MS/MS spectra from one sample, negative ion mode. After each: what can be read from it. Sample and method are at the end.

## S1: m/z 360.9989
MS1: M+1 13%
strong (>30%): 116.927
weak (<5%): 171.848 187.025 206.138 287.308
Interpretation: Reads as inorganic or metal-containing ion. Eluted at 214 s. Energy setting: 30.

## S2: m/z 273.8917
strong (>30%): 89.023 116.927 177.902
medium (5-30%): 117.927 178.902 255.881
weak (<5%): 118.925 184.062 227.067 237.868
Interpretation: Reads as inorganic or metal-containing ion. The spectrum may be mixed. Eluted at 292 s. Energy setting: 30.

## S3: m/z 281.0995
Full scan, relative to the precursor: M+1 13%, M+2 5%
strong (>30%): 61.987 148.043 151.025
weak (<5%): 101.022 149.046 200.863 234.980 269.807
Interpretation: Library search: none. Formula candidates: C10H21N2O3S2- 0.12. Eluted at 186 s. Energy setting: 30.

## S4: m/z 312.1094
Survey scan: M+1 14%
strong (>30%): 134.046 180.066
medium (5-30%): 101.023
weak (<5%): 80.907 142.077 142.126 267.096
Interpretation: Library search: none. Formula candidates: C14H18NO7- 0.64. If right, neutral C14H19NO7, [M-H]-. Under C14H18NO7-: fragments: 180.066 C9H10NO3-, 134.046 C4H8NO4-, 101.023 C4H5O3-. Mass differences fit C5H8O4 to 180.066. Eluted at 217 s. Energy setting: 30.

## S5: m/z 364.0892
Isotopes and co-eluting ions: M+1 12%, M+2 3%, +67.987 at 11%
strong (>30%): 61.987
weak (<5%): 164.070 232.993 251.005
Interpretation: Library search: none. Formula candidates: C13H18NO11- 0.14; C10H22NO11S- 0.10. Eluted at 327 s. Energy setting: 30.

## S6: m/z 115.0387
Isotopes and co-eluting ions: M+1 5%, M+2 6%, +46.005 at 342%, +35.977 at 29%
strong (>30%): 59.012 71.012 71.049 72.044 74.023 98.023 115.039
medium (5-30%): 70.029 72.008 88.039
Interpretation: Ion formula probably C5H7O3-. The call may need more than this one scan. Eluted at 309 s. Energy setting: 30.

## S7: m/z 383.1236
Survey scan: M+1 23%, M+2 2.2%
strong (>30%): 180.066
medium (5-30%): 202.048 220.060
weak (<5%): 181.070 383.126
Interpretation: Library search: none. Formula candidates: C20H19N2O6- 0.42. Eluted at 182 s. Energy setting: 30.

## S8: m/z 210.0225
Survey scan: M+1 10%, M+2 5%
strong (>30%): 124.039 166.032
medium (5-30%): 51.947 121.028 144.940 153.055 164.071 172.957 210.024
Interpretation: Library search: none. Formula candidates: C9H8NO3S- 0.91. If right, neutral C9H9NO3S, [M-H]-. Under C9H8NO3S-: peaks explained: 166.032 C8H8NOS-, 124.039 C6H6NO2-, 121.028 C7H5O2-. Mass differences fit CO2 to 166.032. Eluted at 326 s. Energy setting: 30.

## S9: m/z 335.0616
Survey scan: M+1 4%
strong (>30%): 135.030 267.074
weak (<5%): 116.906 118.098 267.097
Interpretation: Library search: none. Formula candidates: C11H16N2O8P- 0.26. Eluted at 307 s. Energy setting: 30.

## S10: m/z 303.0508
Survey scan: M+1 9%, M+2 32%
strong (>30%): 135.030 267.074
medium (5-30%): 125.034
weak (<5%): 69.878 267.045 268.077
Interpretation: [M+Cl]- of C10H12N4O5, probably Inosine, O=c1nc[nH]c2c1ncn2C1OC(CO)C(O)C1O. Eluted at 204 s. Energy setting: 30.

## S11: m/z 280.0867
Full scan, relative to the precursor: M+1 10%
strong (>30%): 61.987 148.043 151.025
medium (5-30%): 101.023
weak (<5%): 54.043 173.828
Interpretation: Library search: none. Formula candidates: C10H18NO6S- 0.18. Mass differences fit C5H8O4 to 148.043. Eluted at 187 s. Energy setting: 30.

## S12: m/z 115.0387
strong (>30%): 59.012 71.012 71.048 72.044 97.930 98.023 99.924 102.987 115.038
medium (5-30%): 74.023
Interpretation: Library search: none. Formula: undetermined. Mass differences fit CO2 to 71.048. By mass alone: 74.023 C2H4NO2-, 71.012 C3H3O2-, 59.012 C2H3O2-. Possible markers: 74.023 (glycinate). The spectrum may be mixed. Eluted at 146 s. Energy setting: 30.

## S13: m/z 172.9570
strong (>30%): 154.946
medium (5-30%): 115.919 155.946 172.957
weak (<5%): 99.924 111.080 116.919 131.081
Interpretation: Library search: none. Formula candidates: C5H2ClN2OS- 0.37. Mass differences fit H2O to 154.946. Eluted at 318 s. Energy setting: 30.

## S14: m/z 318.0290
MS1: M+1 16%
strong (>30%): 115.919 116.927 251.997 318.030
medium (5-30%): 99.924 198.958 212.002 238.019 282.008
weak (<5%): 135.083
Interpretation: Reads as inorganic or metal-containing ion. Eluted at 186 s. Energy setting: 30.

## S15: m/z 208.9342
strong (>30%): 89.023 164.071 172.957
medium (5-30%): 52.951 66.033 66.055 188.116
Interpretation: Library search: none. Formula: undetermined. Mass differences fit HCl to 172.957. Eluted at 203 s. Energy setting: 30.

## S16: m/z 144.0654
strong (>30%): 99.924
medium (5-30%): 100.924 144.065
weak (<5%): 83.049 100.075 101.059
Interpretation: Ion formula C6H10NO3-; adduct and structure open. Some main peaks are unassigned, so the spectrum may be mixed. The spectrum may be mixed. Eluted at 291 s. Energy setting: 30.

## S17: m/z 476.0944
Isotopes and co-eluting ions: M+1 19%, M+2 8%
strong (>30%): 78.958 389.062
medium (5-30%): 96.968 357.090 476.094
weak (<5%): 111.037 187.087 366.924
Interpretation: Reads as inorganic or metal-containing ion. Eluted at 193 s. Energy setting: 30.

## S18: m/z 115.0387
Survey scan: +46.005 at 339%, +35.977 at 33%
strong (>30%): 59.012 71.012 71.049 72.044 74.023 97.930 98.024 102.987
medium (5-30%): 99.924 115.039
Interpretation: Ion formula probably C5H7O3-. The call may need more than this one scan. Eluted at 192 s. Energy setting: 30.

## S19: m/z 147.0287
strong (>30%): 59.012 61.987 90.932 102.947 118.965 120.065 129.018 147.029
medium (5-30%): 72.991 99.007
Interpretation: Ion formula probably C5H7O5-. Some main peaks are unassigned, so the spectrum may be mixed. The spectrum may be mixed. Eluted at 301 s. Energy setting: 30.

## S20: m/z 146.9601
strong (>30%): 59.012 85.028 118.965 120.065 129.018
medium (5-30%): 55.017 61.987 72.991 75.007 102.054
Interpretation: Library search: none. Formula: undetermined. Mass differences fit CO to 118.965. By mass alone: 72.991 C2HO3-. The spectrum may be mixed. Eluted at 193 s. Energy setting: 30.

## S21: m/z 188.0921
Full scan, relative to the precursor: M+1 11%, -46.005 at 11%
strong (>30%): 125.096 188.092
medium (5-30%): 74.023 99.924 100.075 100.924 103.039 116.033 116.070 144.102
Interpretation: Ion formula C8H14NO4-; adduct and structure open. Eluted at 290 s. Energy setting: 30.
Fragment ions: 188.092 = C8H14NO4- precursor; 144.102 = C7H14NO2- (CO2 lost); 116.070 = C5H10NO2- (C3H4O2 lost); 116.033 = C4H6NO3- (C4H8O lost); 103.039 = C4H7O3- (C4H7NO lost); 100.075 = C5H10NO- (C3H4O3 lost); 74.023 = C2H4NO2-

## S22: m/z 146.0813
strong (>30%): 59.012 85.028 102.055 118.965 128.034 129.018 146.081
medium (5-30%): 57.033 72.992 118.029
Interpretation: Ion formula probably C6H12NO3-. Eluted at 189 s. Energy setting: 30.
Fragment ions: 146.081 = C6H12NO3- precursor; 102.055 = C4H8NO2- (C2H4O lost); 85.028 = C4H5O2- (C2H7NO lost); 72.992 = C2HO3- (C4H11N lost); 59.012 = C2H3O2- (C4H9NO lost); 57.033 = C3H5O- (C3H7NO2 lost)

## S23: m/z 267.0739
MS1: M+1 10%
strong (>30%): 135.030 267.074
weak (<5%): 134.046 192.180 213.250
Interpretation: Ion formula probably C10H11N4O5-. Eluted at 190 s. Energy setting: 30.
Structure candidates for C10H12N4O5 [M-H]-, most likely first: Inosine, O=c1nc[nH]c2c1ncn2C1OC(CO)C(O)C1O 34%; not listed 66%
Fragment ions: 267.074 = C10H11N4O5- precursor; 135.030 = C5H3N4O-

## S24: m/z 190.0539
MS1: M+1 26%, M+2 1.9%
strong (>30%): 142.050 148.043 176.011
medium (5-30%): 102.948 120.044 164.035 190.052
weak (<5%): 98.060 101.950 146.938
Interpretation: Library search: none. Formula: undetermined. Mass differences fit C2H2O to 148.043, CH4S to 142.050. Eluted at 299 s. Energy setting: 30.

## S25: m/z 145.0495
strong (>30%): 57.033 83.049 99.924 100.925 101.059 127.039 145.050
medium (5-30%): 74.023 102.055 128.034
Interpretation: Ion formula C6H9O4-; adduct and structure open. The spectrum may be mixed. Eluted at 152 s. Energy setting: 30.

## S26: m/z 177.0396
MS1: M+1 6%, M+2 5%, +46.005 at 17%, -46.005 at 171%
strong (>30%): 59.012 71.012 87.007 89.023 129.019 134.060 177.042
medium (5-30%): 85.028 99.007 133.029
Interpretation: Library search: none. Formula: undetermined. By mass alone: 89.023 C3H5O3-, 87.007 C3H3O3-, 71.012 C3H3O2-, 59.012 C2H3O2-. Possible markers: 89.023 (lactate). Eluted at 216 s. Energy setting: 30.

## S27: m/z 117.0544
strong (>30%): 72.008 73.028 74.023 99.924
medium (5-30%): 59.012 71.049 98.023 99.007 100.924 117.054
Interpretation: Ion formula probably C5H9O3-. The spectrum may be mixed. Eluted at 137 s. Energy setting: 30.

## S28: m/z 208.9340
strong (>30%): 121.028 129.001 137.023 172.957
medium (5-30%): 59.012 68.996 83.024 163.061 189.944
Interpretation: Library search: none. Formula: undetermined. Mass differences fit HCl to 172.957. Eluted at 324 s. Energy setting: 30.

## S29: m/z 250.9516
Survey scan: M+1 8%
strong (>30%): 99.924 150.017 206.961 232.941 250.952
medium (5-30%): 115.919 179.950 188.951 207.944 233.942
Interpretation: Reads as inorganic or metal-containing ion. Eluted at 183 s. Energy setting: 30.

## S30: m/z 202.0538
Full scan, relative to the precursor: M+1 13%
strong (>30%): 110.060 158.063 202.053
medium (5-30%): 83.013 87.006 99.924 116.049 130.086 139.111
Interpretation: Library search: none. Formula candidates: C8H12NO3S- 0.89. If right, neutral C8H13NO3S, [M-H]-. Under C8H12NO3S-: assigned ions: 158.063 C7H12NOS-, 130.086 C6H12NO2-, 116.049 C8H6N-, 110.060 C6H8NO-, 87.006 C3H3O3-, 83.013 C4H3O2-. Mass differences fit CO2 to 158.063. Eluted at 325 s. Energy setting: 30.

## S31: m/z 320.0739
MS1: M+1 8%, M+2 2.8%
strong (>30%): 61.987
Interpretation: Ion formula probably C13H15NNaO7-. This ion alone may not settle the call. Eluted at 324 s. Energy setting: 30.

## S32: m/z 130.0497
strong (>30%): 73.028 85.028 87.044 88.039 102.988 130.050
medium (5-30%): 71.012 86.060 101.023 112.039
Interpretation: Likely formula C5H9NO3 ([M-H]-, ion C5H8NO3-). The spectrum may be mixed. Eluted at 182 s. Energy setting: 30.
Fragment ions: 130.050 = C5H8NO3- precursor; 112.039 = C5H6NO2- (H2O lost); 101.023 = C4H5O3- (CH3N lost); 88.039 = C3H6NO2- (C2H2O lost); 87.044 = C4H7O2- (HNCO lost); 86.060 = C4H8NO- (CO2 lost); 85.028 = C4H5O2- (CH3NO lost); 73.028 = C3H5O2- (C2H3NO lost); 71.012 = C3H3O2- (C2H5NO lost)

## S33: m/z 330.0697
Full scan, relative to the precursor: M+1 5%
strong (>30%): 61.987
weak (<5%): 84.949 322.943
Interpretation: Reads as inorganic or metal-containing ion. Eluted at 211 s. Energy setting: 30.

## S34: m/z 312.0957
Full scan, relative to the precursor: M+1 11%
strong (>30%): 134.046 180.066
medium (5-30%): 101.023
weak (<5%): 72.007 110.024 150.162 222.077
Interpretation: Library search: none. Formula candidates: C16H14N3O4- 0.08. Eluted at 216 s. Energy setting: 30.

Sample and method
Source: Mus musculus
Acquired on: Thermo Q Exactive Orbitrap
Material: kidney
Treatment: sham surgery
Strain: C57BL/6
Method: negative mode
Time: day 21 after surgery
Dataset: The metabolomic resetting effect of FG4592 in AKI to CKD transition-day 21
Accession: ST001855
